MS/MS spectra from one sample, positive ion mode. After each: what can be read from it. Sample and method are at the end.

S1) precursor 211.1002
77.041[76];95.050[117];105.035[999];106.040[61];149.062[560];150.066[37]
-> Tentative formulas, best first: C8H19O4S+ 0.34. It comes off at 4.1 min.

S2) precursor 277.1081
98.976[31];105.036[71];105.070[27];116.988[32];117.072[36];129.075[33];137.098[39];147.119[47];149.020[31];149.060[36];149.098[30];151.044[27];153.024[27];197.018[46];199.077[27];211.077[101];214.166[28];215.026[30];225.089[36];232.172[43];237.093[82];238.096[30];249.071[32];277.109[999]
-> Ion formula probably C13H18NaO5+. A better scan would help confirm this. It comes off at 3.9 min.

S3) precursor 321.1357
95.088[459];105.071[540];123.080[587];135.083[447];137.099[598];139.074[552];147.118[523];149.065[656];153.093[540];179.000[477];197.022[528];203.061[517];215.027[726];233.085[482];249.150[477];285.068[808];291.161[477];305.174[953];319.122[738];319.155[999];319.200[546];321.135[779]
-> Ion formula probably C17H21O6+. A better scan would help confirm this. Much of the strong signal is not assigned to this ion. It comes off at 4.1 min.

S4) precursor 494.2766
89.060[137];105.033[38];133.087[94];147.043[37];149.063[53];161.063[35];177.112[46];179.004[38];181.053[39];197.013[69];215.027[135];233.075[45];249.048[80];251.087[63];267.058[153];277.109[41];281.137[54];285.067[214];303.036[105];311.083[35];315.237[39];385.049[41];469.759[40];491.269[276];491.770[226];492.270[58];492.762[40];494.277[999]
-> Ion formula probably C24H41NNaO8+. Another ion of the same compound would help confirm this. It comes off at 3.9 min.

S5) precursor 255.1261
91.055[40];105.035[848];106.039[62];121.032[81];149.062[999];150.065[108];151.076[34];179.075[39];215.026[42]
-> [M+H]+ of C13H18O5; best candidate, uncertain: 2-[2-(2-hydroxyethoxy)ethoxy]ethyl benzoate, O=C(OCCOCCOCCO)c1ccccc1. A better scan would help confirm this. (p = 0.65). It comes off at 3.9 min.
Structure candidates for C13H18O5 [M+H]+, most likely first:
2-[2-(2-hydroxyethoxy)ethoxy]ethyl benzoate, O=C(OCCOCCOCCO)c1ccccc1 65%
something else 35%

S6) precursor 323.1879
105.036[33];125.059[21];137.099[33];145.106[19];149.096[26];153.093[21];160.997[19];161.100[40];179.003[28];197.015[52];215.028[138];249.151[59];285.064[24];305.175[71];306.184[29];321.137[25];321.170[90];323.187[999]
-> Ion formula probably C18H27O5+. A better scan would help confirm this. It comes off at 4.1 min.

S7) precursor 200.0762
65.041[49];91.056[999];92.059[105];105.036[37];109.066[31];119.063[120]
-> Ion formula probably C9H14NO2S+. A better scan would help confirm this. (p = 0.82). It comes off at 4.3 min.

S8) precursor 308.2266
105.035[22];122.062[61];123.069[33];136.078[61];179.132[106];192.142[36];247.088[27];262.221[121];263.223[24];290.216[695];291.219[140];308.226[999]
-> Losses from the precursor: H2O to 290.216, CH2O2 to 262.221. Tentative formulas, best first: C15H34NO3S+ 0.08. It comes off at 4.2 min.

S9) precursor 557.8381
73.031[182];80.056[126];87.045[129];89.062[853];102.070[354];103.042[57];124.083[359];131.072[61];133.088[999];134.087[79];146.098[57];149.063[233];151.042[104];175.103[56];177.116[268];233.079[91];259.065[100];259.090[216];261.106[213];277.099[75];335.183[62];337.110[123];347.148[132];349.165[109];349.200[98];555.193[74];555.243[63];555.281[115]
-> By mass alone: 89.062 C4H9O2+, 87.045 C4H7O2+. It comes off at 4.0 min.

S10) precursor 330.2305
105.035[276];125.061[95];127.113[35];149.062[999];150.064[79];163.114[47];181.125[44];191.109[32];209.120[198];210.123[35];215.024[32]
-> Likely formula C17H28O5 ([M+NH4]+, ion C17H32NO5+). A better scan would help confirm this. (p = 0.76). It comes off at 4.4 min.

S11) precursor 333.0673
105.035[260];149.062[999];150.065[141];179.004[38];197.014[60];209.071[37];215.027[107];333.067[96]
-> Tentatively Sulfadimethoxine, COc1cc(NS(=O)(=O)c2ccc(N)cc2)nc(OC)n1 or a related isomer (C12H14N4O4S, [M+Na]+). Another ion of the same compound would help confirm this. (p = 0.52). It comes off at 3.9 min.

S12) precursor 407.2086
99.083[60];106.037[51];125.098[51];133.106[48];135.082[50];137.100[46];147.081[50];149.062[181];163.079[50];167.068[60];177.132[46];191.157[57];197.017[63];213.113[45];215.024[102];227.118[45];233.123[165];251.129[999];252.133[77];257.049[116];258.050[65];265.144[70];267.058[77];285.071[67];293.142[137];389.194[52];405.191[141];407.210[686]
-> Ion formula probably C22H31O7+. A better scan would help confirm this. (p = 0.83). It comes off at 4.2 min.

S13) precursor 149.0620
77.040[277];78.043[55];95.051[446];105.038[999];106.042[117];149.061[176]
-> Tentative formulas, best first: C6H13O2S+ 0.40. It comes off at 4.1 min.

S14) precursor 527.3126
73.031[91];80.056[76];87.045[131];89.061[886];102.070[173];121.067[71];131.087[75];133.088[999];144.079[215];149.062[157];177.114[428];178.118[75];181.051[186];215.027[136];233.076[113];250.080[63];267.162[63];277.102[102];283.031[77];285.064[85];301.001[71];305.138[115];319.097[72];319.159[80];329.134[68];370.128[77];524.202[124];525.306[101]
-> Main product ions: 181.051 C9H9O4+, 177.114 C8H17O4+, 133.088 C6H13O3+, 89.061 C4H9O2+. Ion formula probably C24H47O12+. (p = 0.54). It comes off at 4.0 min.

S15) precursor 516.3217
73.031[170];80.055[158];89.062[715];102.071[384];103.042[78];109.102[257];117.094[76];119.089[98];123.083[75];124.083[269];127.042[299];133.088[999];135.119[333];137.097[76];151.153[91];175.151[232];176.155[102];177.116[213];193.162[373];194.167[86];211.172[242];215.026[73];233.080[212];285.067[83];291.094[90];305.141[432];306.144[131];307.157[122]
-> Ion formula probably C26H46NO9+. A better scan would help confirm this. (p = 0.71). It comes off at 3.9 min.

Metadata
Organism or sample type: Homo sapiens
Mass spectrometer: maXis
Preparation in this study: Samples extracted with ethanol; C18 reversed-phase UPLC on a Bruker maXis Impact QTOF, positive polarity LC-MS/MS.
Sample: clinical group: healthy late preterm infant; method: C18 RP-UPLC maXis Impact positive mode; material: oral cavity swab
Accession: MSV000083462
